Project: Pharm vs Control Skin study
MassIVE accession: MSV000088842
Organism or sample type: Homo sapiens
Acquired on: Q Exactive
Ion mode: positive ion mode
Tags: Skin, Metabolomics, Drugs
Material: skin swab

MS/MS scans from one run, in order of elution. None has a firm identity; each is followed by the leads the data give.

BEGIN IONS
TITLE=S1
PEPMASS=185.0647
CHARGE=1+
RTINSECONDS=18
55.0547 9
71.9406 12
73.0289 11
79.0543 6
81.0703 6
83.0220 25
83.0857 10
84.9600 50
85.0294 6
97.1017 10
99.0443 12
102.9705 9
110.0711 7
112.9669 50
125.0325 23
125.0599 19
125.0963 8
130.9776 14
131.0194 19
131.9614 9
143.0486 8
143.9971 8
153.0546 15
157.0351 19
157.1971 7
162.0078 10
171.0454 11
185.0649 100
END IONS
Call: Fragments with one fitting formula: 125.0963 C8H13O+, 125.0599 C7H9O2+, 99.0443 C5H7O2+, 97.1017 C7H13+, 83.0857 C6H11+, 81.0703 C6H9+, 79.0543 C6H7+, 73.0289 C3H5O2+, 55.0547 C4H7+.

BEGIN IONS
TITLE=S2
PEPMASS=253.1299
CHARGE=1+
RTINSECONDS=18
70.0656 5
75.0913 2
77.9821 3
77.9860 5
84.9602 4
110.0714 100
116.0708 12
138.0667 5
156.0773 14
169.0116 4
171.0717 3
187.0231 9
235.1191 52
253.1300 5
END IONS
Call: Tentatively Histidylproline, NC(Cc1c[nH]cn1)C(=O)N1CCCC1C(=O)O or a related isomer (C11H16N4O3, [M+H]+). Class: Carboxylic acids and derivatives.
Fragment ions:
- 253.1300: C11H17N4O3+ precursor
- 235.1191: C11H15N4O2+ loss of H2O
- 156.0773: C6H10N3O2+ loss of C5H7NO
- 138.0667: C6H8N3O+
- 116.0708: C5H10NO2+
- 110.0714: C5H8N3+
- 70.0656: C4H8N+
Structure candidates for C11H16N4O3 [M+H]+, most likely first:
- 0.54 Histidylproline, NC(Cc1c[nH]cn1)C(=O)N1CCCC1C(=O)O
- 0.03 Pro-His, O=C(O)C(Cc1cnc[nH]1)NC(=O)C1CCCN1
- 0.43 none of these

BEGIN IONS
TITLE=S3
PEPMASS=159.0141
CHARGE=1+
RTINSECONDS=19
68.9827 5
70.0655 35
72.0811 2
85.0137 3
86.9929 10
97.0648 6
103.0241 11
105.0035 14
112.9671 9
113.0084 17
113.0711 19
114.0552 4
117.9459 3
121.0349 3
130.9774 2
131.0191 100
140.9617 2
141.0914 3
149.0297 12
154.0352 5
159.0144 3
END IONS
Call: Precursor loses CO to 131.0191, CH2O2 to 113.0084.

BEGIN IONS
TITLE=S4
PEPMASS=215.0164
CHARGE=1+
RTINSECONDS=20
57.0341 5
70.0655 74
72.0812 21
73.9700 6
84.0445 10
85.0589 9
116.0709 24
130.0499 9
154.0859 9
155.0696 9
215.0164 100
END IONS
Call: Unknown.

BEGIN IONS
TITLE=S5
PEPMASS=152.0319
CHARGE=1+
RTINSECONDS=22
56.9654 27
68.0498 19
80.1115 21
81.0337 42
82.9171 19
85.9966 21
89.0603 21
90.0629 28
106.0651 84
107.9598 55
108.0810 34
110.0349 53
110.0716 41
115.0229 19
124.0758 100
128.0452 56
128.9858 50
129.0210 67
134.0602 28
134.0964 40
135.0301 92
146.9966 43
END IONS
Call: Fragments with one fitting formula: 135.0301 C5H3N4O+, 110.0349 C4H4N3O+, 81.0337 C5H5O+, 68.0498 C4H6N+.

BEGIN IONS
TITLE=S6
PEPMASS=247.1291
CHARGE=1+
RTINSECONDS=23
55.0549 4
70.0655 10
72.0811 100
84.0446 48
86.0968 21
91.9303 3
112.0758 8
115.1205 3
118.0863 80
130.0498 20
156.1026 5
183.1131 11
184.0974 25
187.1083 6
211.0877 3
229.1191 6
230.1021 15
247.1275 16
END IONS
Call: Tentatively gamma-glutamylvaline, CC(C)C(NC(=O)CCC(N)C(=O)O)C(=O)O (C10H18N2O5, [M+H]+). Class: Carboxylic acids and derivatives.
Fragment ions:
- 247.1275: C10H19N2O5+ precursor
- 230.1021: C10H16NO5+ loss of NH3
- 229.1191: C10H17N2O4+ loss of H2O
- 187.1083: C8H15N2O3+ loss of C2H4O2
- 184.0974: C9H14NO3+ loss of CH5NO2
- 183.1131: C9H15N2O2+ loss of CH2O2 + H2O
- 156.1026: C8H14NO2+ loss of C2H5NO3
- 130.0498: C5H8NO3+
- 118.0863: C5H12NO2+
- 112.0758: C6H10NO+
- 86.0968: C5H12N+
- 84.0446: C4H6NO+
- 72.0811: C4H10N+
- 70.0655: C4H8N+
Structure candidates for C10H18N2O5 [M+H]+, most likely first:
- 0.70 gamma-glutamylvaline, CC(C)C(NC(=O)CCC(N)C(=O)O)C(=O)O
- 0.04 2-amino-5-[[(1S)-1-carboxybutyl]amino]-5-oxopentanoic acid, CCCC(NC(=O)CCC(N)C(=O)O)C(=O)O
- 0.26 none of these

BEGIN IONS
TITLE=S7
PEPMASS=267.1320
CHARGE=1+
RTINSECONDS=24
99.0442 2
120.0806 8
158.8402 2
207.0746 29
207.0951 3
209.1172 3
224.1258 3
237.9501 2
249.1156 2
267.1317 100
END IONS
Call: Fragments with one fitting formula: 120.0806 C8H10N+, 99.0442 C5H7O2+.

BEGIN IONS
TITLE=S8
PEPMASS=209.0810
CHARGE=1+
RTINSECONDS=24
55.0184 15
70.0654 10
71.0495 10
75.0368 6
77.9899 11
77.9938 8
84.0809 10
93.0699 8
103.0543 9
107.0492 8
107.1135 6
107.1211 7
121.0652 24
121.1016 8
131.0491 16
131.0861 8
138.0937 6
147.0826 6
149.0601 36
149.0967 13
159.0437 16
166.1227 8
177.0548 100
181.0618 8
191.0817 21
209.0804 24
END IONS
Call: Precursor loses CH4O to 177.0548, C2H4O2 to 149.0601. Fragments with one fitting formula: 149.0967 C10H13O+, 131.0861 C10H11+, 121.1016 C9H13+, 121.0652 C8H9O+, 107.0492 C7H7O+, 103.0543 C8H7+, 93.0699 C7H9+, 71.0495 C4H7O+, 70.0654 C4H8N+.
